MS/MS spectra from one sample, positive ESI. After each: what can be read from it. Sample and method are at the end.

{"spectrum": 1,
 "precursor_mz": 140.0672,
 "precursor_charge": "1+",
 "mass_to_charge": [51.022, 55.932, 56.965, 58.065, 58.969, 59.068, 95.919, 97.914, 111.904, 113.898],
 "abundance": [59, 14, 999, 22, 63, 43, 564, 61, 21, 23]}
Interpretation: The ion is C5H11NNaO2+. Another ion of the same compound would help confirm this. Some main peaks are unassigned, so the spectrum may be mixed. Elutes at 0.3 min.

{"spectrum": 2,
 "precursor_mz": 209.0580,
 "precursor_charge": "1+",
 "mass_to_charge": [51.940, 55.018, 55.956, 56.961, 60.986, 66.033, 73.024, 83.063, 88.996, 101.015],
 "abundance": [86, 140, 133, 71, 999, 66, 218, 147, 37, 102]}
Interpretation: Low-mass fragments fit 55.018 C3H3O+. Ranked ion formulas (unconfirmed): C6H13N2O4S+ 0.13. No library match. Elutes at 0.5 min.

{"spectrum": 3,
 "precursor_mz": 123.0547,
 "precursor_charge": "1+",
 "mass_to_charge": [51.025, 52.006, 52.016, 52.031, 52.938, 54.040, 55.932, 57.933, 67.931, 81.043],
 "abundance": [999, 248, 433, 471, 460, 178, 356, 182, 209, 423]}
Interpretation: Best ion formula, uncertain: C6H7N2O+. Some main peaks are unassigned, so the spectrum may be mixed. Elutes at 0.5 min.

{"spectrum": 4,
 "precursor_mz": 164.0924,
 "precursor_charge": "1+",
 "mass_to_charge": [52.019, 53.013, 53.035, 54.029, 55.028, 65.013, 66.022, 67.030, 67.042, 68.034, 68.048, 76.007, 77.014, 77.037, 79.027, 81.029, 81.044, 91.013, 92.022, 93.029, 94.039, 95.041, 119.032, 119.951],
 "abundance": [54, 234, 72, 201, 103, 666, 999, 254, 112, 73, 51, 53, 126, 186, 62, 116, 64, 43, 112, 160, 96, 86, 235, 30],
 "assignment": ["C3H2N+", "C2HN2+", "", "", "C2H3N2+", "C3HN2+", "", "C3H3N2+", "", "", "C4H6N+", "", "C4HN2+", "", "", "", "C4H5N2+", "", "", "", "C4H4N3+", "", "", ""]}
Interpretation: [M+H]+ of C7H9N5; best candidate, uncertain: 6-dimethylaminopurine, CN(C)c1ncnc2nc[nH]c12. Elutes at 0.5 min.
Candidates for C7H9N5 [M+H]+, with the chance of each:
  6-dimethylaminopurine, CN(C)c1ncnc2nc[nH]c12 (55%)
  something else (45%)

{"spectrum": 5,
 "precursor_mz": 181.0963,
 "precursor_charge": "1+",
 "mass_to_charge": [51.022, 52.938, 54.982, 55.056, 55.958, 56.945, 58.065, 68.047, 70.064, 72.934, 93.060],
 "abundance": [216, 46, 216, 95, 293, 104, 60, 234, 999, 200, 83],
 "assignment": ["C4H3+", "", "", "", "", "", "C3H8N+", "", "C4H8N+", "", ""]}
Interpretation: Best ion formula, uncertain: C9H13N2O2+. Elutes at 0.6 min.

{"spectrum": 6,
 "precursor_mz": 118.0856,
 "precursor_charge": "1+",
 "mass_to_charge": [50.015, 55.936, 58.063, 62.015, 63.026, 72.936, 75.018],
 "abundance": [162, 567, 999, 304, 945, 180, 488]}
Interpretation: The ion is C5H12NO2+. A better scan would help confirm this. Some main peaks are unassigned, so the spectrum may be mixed. Elutes at 0.8 min.

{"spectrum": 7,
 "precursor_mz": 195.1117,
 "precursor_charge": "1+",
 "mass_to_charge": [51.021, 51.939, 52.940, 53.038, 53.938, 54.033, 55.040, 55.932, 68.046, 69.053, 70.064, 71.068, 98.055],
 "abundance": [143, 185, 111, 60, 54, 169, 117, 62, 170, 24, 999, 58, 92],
 "assignment": ["", "", "", "C4H5+", "", "C3H4N+", "", "", "", "", "C4H8N+", "", ""]}
Interpretation: [M+H]+ of C10H14N2O2; a weak lead is O=C1C2CCCN2C(=O)C2CCCN12 or something close to it. A better scan would help confirm this. Elutes at 0.9 min.
Candidates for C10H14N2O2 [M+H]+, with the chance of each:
  O=C1C2CCCN2C(=O)C2CCCN12 (69%)
  C=CCC1NC(=O)C2CCCN2C1=O (4%)
  something else (27%)

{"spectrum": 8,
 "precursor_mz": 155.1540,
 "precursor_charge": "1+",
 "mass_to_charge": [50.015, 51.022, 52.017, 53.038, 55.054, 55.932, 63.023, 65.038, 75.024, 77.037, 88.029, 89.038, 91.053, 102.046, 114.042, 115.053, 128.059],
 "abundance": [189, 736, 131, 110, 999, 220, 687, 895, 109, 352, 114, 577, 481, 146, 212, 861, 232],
 "assignment": ["", "C4H3+", "C3H2N+", "C4H5+", "C4H7+", "", "C5H3+", "C5H5+", "", "C6H5+", "", "", "", "", "", "", ""]}
Interpretation: Best ion formula, uncertain: C9H19N2+. Elutes at 0.9 min.

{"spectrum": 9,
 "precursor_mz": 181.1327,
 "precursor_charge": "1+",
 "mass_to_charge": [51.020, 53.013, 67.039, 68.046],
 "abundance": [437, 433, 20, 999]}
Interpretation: Best ion formula, uncertain: C10H17N2O+. Some main peaks are unassigned, so the spectrum may be mixed. Elutes at 1.0 min.

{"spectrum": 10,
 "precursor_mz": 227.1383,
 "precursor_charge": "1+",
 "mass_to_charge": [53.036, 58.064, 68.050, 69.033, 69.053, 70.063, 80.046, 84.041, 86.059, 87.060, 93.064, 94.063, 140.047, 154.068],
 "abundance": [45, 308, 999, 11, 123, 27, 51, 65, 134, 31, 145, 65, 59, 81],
 "assignment": ["", "C3H8N+", "C4H6N+", "", "", "", "", "", "C4H8NO+", "", "C2H9N2O2+", "C6H8N+", "", ""]}
Interpretation: [M+H]+ of C11H18N2O3; a weak lead is cyclo(L-Leu-L-4-Hyp), CC(C)CC1NC(=O)C2CC(O)CN2C1=O or something close to it. Likely class: Carboxylic acids and derivatives. Elutes at 1.0 min.
Candidates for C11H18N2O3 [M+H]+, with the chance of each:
  cyclo(L-Leu-L-4-Hyp), CC(C)CC1NC(=O)C2CC(O)CN2C1=O (22%)
  CC(C)CC1NC(=O)C2C(O)CCN2C1=O (6%)
  CCC(C)C1NC(=O)C2CC(O)CN2C1=O (4%)
  CCC(C)C1NC(=O)C2C(O)CCN2C1=O (4%)
  something else (64%)

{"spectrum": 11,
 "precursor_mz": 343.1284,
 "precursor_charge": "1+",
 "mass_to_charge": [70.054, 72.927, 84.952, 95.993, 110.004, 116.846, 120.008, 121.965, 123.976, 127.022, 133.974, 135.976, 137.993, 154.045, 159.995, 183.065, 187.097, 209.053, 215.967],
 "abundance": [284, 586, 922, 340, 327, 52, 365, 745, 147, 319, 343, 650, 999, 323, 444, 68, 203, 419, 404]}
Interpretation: Best ion formula, uncertain: C16H20N2NaO5+. Another ion of the same compound would help confirm this. Some main peaks are unassigned, so the spectrum may be mixed. Elutes at 1.0 min.

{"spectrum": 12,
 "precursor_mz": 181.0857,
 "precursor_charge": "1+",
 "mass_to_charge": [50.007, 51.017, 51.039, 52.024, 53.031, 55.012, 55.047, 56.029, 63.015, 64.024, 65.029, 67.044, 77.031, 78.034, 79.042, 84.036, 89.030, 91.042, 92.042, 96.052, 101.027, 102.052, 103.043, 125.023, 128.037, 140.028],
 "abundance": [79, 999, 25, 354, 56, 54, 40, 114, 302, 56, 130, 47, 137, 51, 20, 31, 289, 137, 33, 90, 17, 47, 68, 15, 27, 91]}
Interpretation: Best ion formula, uncertain: C10H13O3+. Some main peaks are unassigned, so the spectrum may be mixed. Elutes at 1.1 min.

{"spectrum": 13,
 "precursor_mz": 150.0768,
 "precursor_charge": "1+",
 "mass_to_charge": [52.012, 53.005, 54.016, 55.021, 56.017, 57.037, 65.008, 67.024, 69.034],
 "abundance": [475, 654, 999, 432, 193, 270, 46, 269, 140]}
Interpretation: Best ion formula, uncertain: C6H8N5+. A better scan would help confirm this. Some main peaks are unassigned, so the spectrum may be mixed. Elutes at 1.1 min.

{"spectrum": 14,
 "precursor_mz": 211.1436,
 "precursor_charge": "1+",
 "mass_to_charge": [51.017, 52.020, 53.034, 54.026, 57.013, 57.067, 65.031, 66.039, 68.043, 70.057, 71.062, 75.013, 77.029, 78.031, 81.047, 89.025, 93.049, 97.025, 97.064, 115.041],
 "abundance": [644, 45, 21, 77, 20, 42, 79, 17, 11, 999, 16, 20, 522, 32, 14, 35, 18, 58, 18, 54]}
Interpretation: Best ion formula, uncertain: C11H19N2O2+. A better scan would help confirm this. Some main peaks are unassigned, so the spectrum may be mixed. Elutes at 1.1 min.

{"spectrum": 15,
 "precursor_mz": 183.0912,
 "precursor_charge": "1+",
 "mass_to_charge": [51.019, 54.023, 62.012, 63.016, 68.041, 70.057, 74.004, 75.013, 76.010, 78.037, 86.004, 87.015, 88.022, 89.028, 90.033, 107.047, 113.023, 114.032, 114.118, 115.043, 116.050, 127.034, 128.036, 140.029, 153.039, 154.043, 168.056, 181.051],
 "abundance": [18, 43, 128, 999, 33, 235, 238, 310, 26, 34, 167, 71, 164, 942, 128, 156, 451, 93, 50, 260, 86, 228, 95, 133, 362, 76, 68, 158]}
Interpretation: Best ion formula, uncertain: C12H11N2+. A better scan would help confirm this. Some main peaks are unassigned, so the spectrum may be mixed. Elutes at 1.1 min.

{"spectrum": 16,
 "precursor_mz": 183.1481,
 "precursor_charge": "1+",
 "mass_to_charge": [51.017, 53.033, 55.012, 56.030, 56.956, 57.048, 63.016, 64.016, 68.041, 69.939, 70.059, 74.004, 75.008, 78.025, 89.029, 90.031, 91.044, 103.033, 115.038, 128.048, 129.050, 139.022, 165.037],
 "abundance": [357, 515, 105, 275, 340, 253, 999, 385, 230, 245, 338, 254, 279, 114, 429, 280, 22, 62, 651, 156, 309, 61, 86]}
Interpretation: Best ion formula, uncertain: C10H19N2O+. A better scan would help confirm this. Some main peaks are unassigned, so the spectrum may be mixed. Elutes at 1.2 min.

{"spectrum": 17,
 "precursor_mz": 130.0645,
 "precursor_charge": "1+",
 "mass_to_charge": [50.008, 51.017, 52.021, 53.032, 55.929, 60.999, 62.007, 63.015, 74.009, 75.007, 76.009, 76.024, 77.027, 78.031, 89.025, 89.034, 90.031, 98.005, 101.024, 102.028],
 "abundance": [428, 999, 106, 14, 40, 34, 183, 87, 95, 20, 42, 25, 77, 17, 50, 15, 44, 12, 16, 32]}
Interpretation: Best ion formula, uncertain: C9H8N+. Some main peaks are unassigned, so the spectrum may be mixed. Elutes at 1.2 min.

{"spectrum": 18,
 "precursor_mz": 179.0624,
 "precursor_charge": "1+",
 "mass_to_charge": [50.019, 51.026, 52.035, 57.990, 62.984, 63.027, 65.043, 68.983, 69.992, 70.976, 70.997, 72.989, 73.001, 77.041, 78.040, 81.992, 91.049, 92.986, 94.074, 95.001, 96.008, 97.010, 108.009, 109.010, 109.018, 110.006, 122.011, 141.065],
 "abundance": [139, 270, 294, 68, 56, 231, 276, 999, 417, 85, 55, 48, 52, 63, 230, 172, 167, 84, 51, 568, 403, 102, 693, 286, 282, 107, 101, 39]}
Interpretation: Best ion formula, uncertain: C9H11N2S+. A better scan would help confirm this. Some main peaks are unassigned, so the spectrum may be mixed. Elutes at 1.2 min.

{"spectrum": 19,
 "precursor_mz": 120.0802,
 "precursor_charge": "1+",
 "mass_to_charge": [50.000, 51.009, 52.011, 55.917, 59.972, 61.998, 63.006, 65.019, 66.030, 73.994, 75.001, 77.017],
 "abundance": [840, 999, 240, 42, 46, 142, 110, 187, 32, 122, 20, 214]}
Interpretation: The ion is C8H10N+. A better scan would help confirm this. Some main peaks are unassigned, so the spectrum may be mixed. Elutes at 1.3 min.

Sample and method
Organism or sample type: Antarctic bacteria
MS platform: Agilent QTOF
Study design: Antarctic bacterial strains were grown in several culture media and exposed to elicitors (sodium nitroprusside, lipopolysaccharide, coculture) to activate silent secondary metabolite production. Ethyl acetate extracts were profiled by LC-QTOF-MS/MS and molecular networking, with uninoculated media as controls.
Medium: CGA
Study: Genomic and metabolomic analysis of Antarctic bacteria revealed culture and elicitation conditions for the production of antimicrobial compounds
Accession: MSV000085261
